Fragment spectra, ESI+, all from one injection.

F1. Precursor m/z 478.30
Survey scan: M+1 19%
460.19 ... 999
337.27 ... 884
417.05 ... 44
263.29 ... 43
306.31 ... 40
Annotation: Ion formula probably C23H45NO7P+. A better scan would help confirm this. It comes off at 37.8 min. Collision energy 35.

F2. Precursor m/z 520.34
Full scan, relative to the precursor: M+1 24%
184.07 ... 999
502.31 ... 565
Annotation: A weak lead: LPC 18:2, C26H50NO7P, [M+H]+. A better scan would help confirm this. It comes off at 38.7 min. Collision energy 35.

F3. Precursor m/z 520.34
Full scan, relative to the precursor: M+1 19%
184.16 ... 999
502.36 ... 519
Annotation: Ion formula probably C26H51NO7P+. A better scan would help confirm this. It comes off at 38.7 min. Collision energy 35.

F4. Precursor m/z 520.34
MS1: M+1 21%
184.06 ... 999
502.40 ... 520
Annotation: Ion formula probably C26H51NO7P+. Likely class: Glycerophospholipids. A better scan would help confirm this. It comes off at 38.7 min. Collision energy 35.

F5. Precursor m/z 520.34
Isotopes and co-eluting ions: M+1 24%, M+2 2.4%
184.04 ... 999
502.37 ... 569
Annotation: Ion formula probably C26H51NO7P+. A better scan would help confirm this. It comes off at 38.7 min. Collision energy 35.

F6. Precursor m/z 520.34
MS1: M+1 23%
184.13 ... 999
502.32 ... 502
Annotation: Ion formula probably C26H51NO7P+. It comes off at 38.8 min. Collision energy 35.

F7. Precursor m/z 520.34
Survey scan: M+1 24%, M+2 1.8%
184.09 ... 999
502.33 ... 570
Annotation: Ion formula probably C26H51NO7P+. A better scan would help confirm this. It comes off at 38.8 min. Collision energy 35.

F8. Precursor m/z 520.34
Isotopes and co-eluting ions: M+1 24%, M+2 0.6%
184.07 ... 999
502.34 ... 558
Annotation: A weak lead: LPC 18:2, C26H50NO7P, [M+H]+. A better scan would help confirm this. It comes off at 38.8 min. Collision energy 35.

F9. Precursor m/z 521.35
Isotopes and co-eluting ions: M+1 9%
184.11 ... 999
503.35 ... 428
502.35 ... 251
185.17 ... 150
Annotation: Ion formula probably C26H51NO7P+. What was isolated is the M+1 isotope of that ion. It comes off at 38.8 min. Collision energy 35.

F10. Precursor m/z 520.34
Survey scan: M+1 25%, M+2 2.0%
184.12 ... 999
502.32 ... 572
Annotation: Ion formula probably C26H51NO7P+. A better scan would help confirm this. It comes off at 38.8 min. Collision energy 35.

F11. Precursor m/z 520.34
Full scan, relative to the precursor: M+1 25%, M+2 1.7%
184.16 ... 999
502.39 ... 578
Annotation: Ion formula probably C26H51NO7P+. A better scan would help confirm this. It comes off at 38.9 min. Collision energy 35.

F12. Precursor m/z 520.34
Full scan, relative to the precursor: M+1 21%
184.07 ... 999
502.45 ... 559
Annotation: Ion C26H51NO7P+, likely [M+H]+ of C26H50NO7P; structure open. Likely class: Glycerophospholipids. It comes off at 38.9 min. Collision energy 35.

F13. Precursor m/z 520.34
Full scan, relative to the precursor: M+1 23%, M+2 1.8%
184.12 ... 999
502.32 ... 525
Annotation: Ion formula probably C26H51NO7P+. It comes off at 38.9 min. Collision energy 35.

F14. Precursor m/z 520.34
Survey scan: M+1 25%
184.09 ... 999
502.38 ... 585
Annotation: Ion C26H51NO7P+, likely [M+H]+ of C26H50NO7P; structure open. Likely class: Glycerophospholipids. A better scan would help confirm this. It comes off at 39.0 min. Collision energy 35.

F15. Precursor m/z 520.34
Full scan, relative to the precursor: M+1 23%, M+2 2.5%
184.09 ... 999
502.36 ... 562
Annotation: Ion formula probably C26H51NO7P+. A better scan would help confirm this. It comes off at 39.0 min. Collision energy 35.

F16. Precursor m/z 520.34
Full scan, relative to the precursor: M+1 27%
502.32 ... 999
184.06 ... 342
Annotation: Ion formula probably C26H51NO7P+. A better scan would help confirm this. It comes off at 39.5 min. Collision energy 35.

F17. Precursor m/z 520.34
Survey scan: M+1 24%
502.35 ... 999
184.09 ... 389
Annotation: Ion formula probably C26H51NO7P+. A better scan would help confirm this. It comes off at 39.6 min. Collision energy 35.

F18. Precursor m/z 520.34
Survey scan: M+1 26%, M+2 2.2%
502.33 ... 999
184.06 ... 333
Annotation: Ion formula probably C26H51NO7P+. A better scan would help confirm this. It comes off at 39.6 min. Collision energy 35.

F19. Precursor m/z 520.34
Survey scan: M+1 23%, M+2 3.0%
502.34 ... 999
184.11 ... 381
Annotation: Ion formula probably C26H51NO7P+. A better scan would help confirm this. It comes off at 39.7 min. Collision energy 35.

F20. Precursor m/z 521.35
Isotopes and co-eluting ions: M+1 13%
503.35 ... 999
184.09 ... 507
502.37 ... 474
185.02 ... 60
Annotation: Ion formula probably C26H51NO7P+. What was isolated is the M+1 isotope of that ion. It comes off at 39.7 min. Collision energy 35.

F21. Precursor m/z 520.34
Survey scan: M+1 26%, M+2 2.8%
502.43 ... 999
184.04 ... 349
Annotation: Ion formula probably C26H51NO7P+. A better scan would help confirm this. It comes off at 39.7 min. Collision energy 35.

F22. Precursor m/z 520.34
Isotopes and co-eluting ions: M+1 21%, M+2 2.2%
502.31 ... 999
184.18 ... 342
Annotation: Ion formula probably C26H51NO7P+. A better scan would help confirm this. It comes off at 39.7 min. Collision energy 35.

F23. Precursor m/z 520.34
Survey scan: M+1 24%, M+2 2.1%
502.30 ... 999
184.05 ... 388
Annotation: Ion formula probably C26H51NO7P+. A better scan would help confirm this. It comes off at 39.7 min. Collision energy 35.

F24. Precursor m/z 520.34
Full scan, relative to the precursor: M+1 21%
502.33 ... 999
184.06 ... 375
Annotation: A weak lead: LPC 18:2, C26H50NO7P, [M+H]+. A better scan would help confirm this. It comes off at 39.8 min. Collision energy 35.

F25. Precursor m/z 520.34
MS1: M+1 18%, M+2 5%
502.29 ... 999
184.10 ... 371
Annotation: Ion formula probably C26H51NO7P+. A better scan would help confirm this. It comes off at 39.8 min. Collision energy 35.

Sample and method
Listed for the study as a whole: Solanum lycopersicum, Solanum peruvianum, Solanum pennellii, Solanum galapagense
Instrument: LTQ-FT (Thermo Fisher Scientific)
Sample: organism: Solanum lycopersicum; cultivar: Micro-Tom; tissue: fruit
Data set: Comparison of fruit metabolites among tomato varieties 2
